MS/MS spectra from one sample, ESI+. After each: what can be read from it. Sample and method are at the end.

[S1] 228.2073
81.0337 <26> [C5H5O+],
81.0708 <8> [C6H9+],
83.0858 <11> [C6H11+],
85.0288 <9>,
91.0551 <7> [C7H7+],
95.0492 <12> [C6H7O+],
147.1188 <8>,
156.1385 <100> [C9H18NO+],
157.1419 <14>,
175.1143 <9>,
183.1493 <93> [C10H19N2O+],
184.1531 <13>,
193.1226 <22>,
211.1328 <11>
Ion formula probably C12H26N3O+. This scan alone may not settle the call. Estimated probability 0.84. RT 2.9 min.

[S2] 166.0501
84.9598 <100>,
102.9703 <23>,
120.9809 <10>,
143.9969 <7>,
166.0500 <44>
Likely calcium adduct ion: CaC2H12N3O3+. Estimated probability 0.59. RT 2.9 min.

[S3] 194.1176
95.0492 <5> [C6H7O+],
107.0491 <5> [C7H7O+],
110.0600 <9> [C6H8NO+],
113.9637 <16>,
122.0600 <2>,
123.0438 <2>,
131.9743 <8>,
135.0440 <51> [C8H7O2+],
136.0476 <5>,
149.0474 <2>,
150.0550 <9> [C8H8NO2+],
166.0499 <15>,
178.0499 <16>,
194.1176 <100> [C11H16NO2+ precursor]
Ion C11H16NO2+, likely [M+H]+ of C11H15NO2; structure open. Estimated probability 0.73. RT 3.0 min.

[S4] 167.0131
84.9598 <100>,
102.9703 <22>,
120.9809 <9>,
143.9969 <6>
Likely inorganic or metal-containing ion. Estimated probability 0.80. RT 3.0 min.

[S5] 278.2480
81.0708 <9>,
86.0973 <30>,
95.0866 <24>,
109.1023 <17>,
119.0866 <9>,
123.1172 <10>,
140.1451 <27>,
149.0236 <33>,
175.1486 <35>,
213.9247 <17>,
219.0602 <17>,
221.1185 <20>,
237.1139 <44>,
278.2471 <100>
Ion formula probably C18H32NO+. RT 3.0 min.

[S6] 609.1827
85.0285 <21> [C4H5O2+],
299.0542 <63> [C16H11O6+],
313.0693 <17>,
315.0491 <62> [C16H11O7+],
329.0652 <20> [C17H13O7+],
339.0865 <34> [C19H15O6+],
367.0813 <50> [C20H15O7+],
395.0761 <100>,
396.0796 <27>,
409.0917 <24>,
413.0866 <54> [C21H17O9+],
427.1023 <33> [C22H19O9+],
431.0973 <30> [C21H19O10+],
445.1128 <24> [C22H21O10+]
The ion is C28H33O15+. Estimated probability 0.99. RT 3.0 min.

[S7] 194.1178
95.0493 <4> [C6H7O+],
107.0492 <4> [C7H7O+],
110.0601 <8> [C6H8NO+],
113.9638 <16>,
121.1013 <5> [C9H13+],
131.9744 <7>,
135.0441 <53> [C8H7O2+],
135.1169 <3> [C10H15+],
136.0477 <5>,
150.0549 <10> [C8H8NO2+],
166.0501 <15>,
177.1639 <5>,
178.0500 <15>,
194.1177 <100> [C11H16NO2+ precursor]
Ion C11H16NO2+, likely [M+H]+ of C11H15NO2; structure open. Estimated probability 0.71. RT 3.1 min.

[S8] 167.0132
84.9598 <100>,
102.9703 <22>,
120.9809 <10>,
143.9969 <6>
Likely inorganic or metal-containing ion. Estimated probability 0.80. RT 3.1 min.

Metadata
Species: Zea mays
Mass spectrometer: Q-Exactive
Preparation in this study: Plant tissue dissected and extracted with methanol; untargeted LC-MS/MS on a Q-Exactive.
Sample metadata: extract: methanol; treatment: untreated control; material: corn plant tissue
Data set: Corn-Bacillus Interaction V
